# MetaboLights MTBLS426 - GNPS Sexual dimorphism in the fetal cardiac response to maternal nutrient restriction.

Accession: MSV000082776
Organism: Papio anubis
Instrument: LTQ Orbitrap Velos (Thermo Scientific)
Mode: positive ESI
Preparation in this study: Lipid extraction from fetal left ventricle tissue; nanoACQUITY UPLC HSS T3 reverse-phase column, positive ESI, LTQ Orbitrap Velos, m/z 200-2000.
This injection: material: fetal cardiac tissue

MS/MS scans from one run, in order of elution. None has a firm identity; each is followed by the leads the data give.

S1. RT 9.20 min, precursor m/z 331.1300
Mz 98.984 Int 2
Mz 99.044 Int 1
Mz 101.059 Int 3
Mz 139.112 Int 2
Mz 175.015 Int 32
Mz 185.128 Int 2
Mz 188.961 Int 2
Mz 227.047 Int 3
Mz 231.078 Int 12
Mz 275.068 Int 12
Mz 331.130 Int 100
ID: Ion formula probably C15H24O6P+. (p = 0.50).
Fragment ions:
  98.984 H4O4P+
  101.059 C5H9O2+
  139.112 C9H15O+
  175.015 C6H8O4P+
  227.047 C10H12O4P+
  231.078 C10H16O4P+
  275.068 C11H16O6P+
  331.130 C15H24O6P+ (precursor)
Chance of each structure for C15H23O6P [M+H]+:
  CCCCOP(=O)(OCC1(CO)COC1)Oc1ccccc1 (in silico) 15%
  not listed 85%

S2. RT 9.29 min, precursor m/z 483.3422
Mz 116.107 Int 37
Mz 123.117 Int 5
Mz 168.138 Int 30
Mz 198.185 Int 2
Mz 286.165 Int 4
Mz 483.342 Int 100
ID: Candidate ion formulas, none certain: C26H47N2O6+ (100% of fragment height). If C26H47N2O6+: fragment formulas: 286.165 C14H24NO5+, 198.185 C12H24NO+, 168.138 C10H18NO+, 123.117 C9H15+, 116.107 C6H14NO+. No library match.

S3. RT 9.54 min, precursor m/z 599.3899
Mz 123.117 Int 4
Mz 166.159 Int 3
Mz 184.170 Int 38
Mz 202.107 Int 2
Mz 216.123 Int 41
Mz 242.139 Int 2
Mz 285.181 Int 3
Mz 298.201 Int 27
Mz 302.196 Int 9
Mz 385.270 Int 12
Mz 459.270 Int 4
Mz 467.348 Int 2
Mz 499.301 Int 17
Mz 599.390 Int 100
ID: Fragments with one fitting formula: 166.159 C11H20N+, 123.117 C9H15+. Candidate ion formulas, none certain: C31H55N2O9+ (100% of fragment height). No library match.

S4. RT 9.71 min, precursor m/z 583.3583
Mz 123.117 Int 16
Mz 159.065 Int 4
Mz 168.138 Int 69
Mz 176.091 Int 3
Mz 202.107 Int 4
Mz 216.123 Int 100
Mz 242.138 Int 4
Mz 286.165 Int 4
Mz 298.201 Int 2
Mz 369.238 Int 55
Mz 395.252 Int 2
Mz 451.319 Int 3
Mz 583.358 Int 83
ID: Fragments with one fitting formula: 123.117 C9H15+. Candidate ion formulas, none certain: C30H51N2O9+ (97% of fragment height). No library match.

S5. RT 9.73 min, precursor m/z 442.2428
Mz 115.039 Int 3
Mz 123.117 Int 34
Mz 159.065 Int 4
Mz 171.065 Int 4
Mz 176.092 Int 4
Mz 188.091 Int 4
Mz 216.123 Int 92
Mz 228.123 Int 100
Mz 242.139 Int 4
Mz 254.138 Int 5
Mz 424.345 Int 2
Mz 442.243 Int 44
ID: Candidate ion formulas, none certain: C22H36NO8+ (95% of fragment height). If C22H36NO8+: assigned ions: 254.138 C13H20NO4+, 228.123 C11H18NO4+, 216.123 C10H18NO4+, 176.092 C7H14NO4+, 171.065 C8H11O4+, 159.065 C7H11O4+, 123.117 C9H15+. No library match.

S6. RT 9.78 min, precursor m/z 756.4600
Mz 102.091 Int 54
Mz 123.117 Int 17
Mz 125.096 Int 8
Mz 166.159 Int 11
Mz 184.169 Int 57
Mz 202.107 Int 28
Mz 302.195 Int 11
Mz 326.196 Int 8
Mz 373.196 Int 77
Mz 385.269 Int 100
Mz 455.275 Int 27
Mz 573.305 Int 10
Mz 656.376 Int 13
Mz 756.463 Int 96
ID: Fragments with one fitting formula: 166.159 C11H20N+, 123.117 C9H15+. No formula scored well. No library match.

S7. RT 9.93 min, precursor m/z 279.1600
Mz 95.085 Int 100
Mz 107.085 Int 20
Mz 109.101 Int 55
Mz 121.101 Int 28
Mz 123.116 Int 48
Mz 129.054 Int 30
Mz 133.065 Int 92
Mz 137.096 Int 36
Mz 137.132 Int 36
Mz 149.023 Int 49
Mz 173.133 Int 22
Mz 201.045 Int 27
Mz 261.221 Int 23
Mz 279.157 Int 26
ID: Ion formula probably C16H23O4+. A better scan would help confirm this. (p = 0.60).
Fragment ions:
  95.085 C7H11+
  107.085 C8H11+
  109.101 C8H13+
  121.101 C9H13+
  123.116 C9H15+
  129.054 C6H9O3+
  133.065 C9H9O+
  137.096 C9H13O+
  137.132 C10H17+
  149.023 C8H5O3+
  173.133 C13H17+
  279.157 C16H23O4+ (precursor)
Chance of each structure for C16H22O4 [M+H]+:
  Dibutyl phthalate, CCCCOC(=O)c1ccccc1C(=O)OCCCC 21%
  Diisobutyl phthalate, CC(C)COC(=O)c1ccccc1C(=O)OCC(C)C 3%
  not listed 76%

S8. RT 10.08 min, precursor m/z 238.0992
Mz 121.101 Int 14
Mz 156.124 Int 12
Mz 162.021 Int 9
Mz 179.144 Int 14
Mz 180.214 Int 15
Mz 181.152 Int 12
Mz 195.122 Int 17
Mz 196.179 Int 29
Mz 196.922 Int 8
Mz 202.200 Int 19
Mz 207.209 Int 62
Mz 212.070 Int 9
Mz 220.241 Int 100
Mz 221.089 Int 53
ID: The ion is C13H17ClNO+. A better scan would help confirm this. Much of the strong signal is not assigned to this ion.

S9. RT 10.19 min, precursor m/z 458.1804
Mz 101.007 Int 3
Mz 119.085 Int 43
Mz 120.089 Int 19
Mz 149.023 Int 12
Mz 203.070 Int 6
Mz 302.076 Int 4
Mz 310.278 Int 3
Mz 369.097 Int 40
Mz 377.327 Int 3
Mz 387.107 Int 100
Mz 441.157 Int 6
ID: Fragments with one fitting formula: 119.085 C9H11+. No formula scored well. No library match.

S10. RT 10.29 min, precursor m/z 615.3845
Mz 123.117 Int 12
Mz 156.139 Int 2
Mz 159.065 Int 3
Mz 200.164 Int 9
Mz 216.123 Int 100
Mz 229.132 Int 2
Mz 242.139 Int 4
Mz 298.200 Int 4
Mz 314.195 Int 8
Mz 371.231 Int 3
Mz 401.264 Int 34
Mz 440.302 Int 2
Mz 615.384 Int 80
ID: Fragments with one fitting formula: 123.117 C9H15+. Candidate ion formulas, none certain: C31H55N2O10+ (87% of fragment height). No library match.

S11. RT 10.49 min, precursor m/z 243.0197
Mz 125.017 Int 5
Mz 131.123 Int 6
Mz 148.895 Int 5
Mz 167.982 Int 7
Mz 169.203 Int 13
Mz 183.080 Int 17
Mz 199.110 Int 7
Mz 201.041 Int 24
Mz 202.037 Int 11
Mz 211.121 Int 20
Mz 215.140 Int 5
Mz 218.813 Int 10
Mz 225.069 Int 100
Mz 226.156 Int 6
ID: Reads as inorganic or metal-containing ion. A better scan would help confirm this. (p = 0.78)

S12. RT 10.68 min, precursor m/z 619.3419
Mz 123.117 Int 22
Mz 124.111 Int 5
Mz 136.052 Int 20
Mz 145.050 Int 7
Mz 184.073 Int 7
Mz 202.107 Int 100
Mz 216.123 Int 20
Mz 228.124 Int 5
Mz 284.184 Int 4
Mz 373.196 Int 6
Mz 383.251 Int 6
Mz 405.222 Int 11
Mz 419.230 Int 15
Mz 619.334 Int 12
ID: Fragments with one fitting formula: 124.111 C8H14N+, 123.117 C9H15+. No formula scored well. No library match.

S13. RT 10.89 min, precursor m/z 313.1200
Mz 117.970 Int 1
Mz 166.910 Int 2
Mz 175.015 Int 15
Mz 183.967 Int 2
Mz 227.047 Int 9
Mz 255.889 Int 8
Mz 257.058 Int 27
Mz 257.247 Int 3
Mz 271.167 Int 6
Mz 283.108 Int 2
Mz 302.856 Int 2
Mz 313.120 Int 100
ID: Losses from the precursor: C4H8 to 257.058. Candidate ion formulas, none certain: C15H22O5P+ (53% of fragment height). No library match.

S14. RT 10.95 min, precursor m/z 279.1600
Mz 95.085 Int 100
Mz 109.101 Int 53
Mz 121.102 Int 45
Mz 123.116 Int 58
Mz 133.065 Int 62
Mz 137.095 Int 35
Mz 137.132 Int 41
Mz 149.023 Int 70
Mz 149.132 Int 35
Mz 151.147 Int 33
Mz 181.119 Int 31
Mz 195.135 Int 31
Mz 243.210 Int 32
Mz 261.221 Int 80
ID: Fragments with one fitting formula: 149.132 C11H17+, 137.132 C10H17+, 123.116 C9H15+, 121.102 C9H13+, 109.101 C8H13+, 95.085 C7H11+. No formula scored well. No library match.

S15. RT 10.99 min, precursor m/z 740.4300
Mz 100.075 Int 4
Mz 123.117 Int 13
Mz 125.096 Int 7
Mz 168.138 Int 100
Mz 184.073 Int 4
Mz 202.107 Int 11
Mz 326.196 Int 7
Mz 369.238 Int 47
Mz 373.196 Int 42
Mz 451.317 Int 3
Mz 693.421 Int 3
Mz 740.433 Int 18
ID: Fragments with one fitting formula: 125.096 C8H13O+, 123.117 C9H15+. No formula scored well. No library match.

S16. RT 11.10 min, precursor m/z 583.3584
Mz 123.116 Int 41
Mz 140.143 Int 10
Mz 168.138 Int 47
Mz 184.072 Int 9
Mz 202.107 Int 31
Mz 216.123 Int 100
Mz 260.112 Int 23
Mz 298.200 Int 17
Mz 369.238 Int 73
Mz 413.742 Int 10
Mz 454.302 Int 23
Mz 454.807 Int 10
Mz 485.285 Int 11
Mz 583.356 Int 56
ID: Fragments with one fitting formula: 140.143 C9H18N+, 123.116 C9H15+. No formula scored well. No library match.

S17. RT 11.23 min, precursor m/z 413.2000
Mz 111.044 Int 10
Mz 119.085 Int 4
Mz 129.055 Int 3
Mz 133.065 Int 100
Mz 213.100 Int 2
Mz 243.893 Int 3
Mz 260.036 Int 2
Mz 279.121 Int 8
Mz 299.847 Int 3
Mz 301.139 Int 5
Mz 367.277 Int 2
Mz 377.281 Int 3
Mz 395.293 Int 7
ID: Candidate ion formulas, none certain: C17H33O11+ (63% of fragment height). The first would be C17H32O11 as [M+H]+. If C17H33O11+: fragments: 279.121 C15H19O5+, 133.065 C9H9O+, 111.044 C6H7O2+. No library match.

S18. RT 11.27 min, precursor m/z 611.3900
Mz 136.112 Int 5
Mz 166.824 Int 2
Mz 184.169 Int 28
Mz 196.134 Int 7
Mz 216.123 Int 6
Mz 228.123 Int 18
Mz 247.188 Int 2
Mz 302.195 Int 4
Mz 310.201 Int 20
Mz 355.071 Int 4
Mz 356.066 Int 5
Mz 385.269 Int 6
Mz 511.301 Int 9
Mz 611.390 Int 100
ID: Fragments with one fitting formula: 136.112 C9H14N+. Candidate ion formulas, none certain: C32H55N2O9+ (71% of fragment height). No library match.

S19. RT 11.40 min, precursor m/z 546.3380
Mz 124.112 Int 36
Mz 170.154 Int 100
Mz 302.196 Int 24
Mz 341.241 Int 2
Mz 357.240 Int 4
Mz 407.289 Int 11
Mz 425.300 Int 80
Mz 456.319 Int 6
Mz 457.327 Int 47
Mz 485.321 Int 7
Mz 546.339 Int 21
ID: Fragments with one fitting formula: 124.112 C8H14N+. Candidate ion formulas, none certain: C29H49NNaO7+ (96% of fragment height). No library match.

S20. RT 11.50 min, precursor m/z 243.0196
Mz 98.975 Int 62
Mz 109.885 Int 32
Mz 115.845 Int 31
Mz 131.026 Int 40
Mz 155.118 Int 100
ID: Reads as inorganic or metal-containing ion. A better scan would help confirm this. (p = 0.77)

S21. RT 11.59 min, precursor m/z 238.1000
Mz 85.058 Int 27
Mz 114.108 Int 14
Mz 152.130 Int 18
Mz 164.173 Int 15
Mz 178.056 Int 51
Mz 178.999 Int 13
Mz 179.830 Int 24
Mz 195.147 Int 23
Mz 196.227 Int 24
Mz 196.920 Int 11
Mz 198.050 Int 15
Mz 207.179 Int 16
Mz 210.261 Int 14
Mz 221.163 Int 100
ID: The ion is C13H17ClNO+. A better scan would help confirm this. Much of the strong signal is not assigned to this ion.

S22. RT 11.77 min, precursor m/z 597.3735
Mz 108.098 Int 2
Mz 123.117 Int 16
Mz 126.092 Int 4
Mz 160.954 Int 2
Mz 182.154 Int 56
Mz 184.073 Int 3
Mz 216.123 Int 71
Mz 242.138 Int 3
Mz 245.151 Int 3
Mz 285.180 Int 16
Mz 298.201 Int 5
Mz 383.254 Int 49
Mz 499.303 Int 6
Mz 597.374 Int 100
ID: Fragments with one fitting formula: 126.092 C7H12NO+, 123.117 C9H15+. Candidate ion formulas, none certain: C31H53N2O9+ (87% of fragment height). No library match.

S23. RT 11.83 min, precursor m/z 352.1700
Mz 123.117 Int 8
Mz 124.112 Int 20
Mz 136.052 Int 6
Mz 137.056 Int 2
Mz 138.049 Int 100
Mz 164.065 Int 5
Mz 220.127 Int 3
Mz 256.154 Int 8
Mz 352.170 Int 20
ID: Fragments with one fitting formula: 124.112 C8H14N+, 123.117 C9H15+. No formula scored well. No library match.

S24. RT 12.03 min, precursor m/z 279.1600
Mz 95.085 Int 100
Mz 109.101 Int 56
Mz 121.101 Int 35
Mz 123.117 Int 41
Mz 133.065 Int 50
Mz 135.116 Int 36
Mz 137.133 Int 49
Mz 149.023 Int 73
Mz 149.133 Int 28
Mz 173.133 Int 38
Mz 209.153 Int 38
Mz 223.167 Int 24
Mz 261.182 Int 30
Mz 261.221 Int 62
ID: C16H23O4+; most likely C16H22O4 as [M+H]+. No structure assigned. (p = 0.94).
Fragment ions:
  95.085 C7H11+
  109.101 C8H13+
  121.101 C9H13+
  123.117 C9H15+
  133.065 C9H9O+
  135.116 C10H15+
  137.133 C10H17+
  149.023 C8H5O3+
  149.133 C11H17+
  173.133 C13H17+
  209.153 C13H21O2+
Chance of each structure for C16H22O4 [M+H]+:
  Dibutyl phthalate, CCCCOC(=O)c1ccccc1C(=O)OCCCC 30%
  Diisobutyl phthalate, CC(C)COC(=O)c1ccccc1C(=O)OCC(C)C 10%
  MEHP, CCCCC(CC)COC(=O)c1ccccc1C(=O)O 4%
  not listed 56%

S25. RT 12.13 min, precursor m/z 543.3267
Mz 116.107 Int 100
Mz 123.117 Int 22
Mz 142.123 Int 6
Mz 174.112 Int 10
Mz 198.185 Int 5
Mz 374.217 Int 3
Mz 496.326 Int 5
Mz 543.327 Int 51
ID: Fragments with one fitting formula: 142.123 C8H16NO+, 123.117 C9H15+. Candidate ion formulas, none certain: C27H47N2O9+ (100% of fragment height). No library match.

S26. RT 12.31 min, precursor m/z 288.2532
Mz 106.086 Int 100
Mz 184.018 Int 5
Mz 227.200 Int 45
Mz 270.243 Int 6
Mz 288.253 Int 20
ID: Likely Lauryl diethanolamide, CCCCCCCCCCCC(=O)N(CCO)CCO or a close isomer (C16H33NO3, [M+H]+). Likely class: Fatty Acyls. (p = 0.83).
Fragment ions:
  106.086 C4H12NO2+
  227.200 C14H27O2+
  270.243 C16H32NO2+
  288.253 C16H34NO3+ (precursor)
Chance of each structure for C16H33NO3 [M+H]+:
  Lauryl diethanolamide, CCCCCCCCCCCC(=O)N(CCO)CCO 43%
  not listed 57%

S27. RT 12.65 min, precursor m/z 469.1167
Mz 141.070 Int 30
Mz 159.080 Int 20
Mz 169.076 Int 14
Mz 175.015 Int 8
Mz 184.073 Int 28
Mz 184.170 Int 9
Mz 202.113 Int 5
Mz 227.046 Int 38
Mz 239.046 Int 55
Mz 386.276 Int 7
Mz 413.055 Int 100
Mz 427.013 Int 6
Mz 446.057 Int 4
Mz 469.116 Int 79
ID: Losses from the precursor: C4H8 to 413.055. Fragments with one fitting formula: 141.070 C11H9+. No formula scored well. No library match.

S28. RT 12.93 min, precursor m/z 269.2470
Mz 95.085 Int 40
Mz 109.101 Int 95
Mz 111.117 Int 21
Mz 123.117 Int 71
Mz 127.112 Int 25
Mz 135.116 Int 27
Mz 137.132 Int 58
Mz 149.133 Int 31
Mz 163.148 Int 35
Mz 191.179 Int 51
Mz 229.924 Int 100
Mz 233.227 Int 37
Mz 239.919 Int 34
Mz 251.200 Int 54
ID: C17H33O2+; most likely C17H32O2 as [M+H]+. No structure assigned. (p = 0.79).
Fragment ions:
  95.085 C7H11+
  109.101 C8H13+
  111.117 C8H15+
  123.117 C9H15+
  127.112 C8H15O+
  135.116 C10H15+
  137.132 C10H17+
  191.179 C14H23+
  233.227 C17H29+

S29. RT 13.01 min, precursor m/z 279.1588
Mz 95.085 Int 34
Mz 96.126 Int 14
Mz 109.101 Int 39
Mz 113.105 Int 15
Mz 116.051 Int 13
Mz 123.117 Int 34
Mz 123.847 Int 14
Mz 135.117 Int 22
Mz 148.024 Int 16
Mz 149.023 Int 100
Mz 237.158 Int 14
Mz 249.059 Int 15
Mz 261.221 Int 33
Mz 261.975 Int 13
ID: C16H23O4+; most likely C16H22O4 as [M+H]+. No structure assigned. (p = 0.82).
Fragment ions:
  95.085 C7H11+
  109.101 C8H13+
  123.117 C9H15+
  135.117 C10H15+
  149.023 C8H5O3+
Chance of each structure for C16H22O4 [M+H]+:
  Dibutyl phthalate, CCCCOC(=O)c1ccccc1C(=O)OCCCC 12%
  Octyl hydrogen phthalate, CCCCCCCCOC(=O)c1ccccc1C(=O)O 3%
  not listed 85%
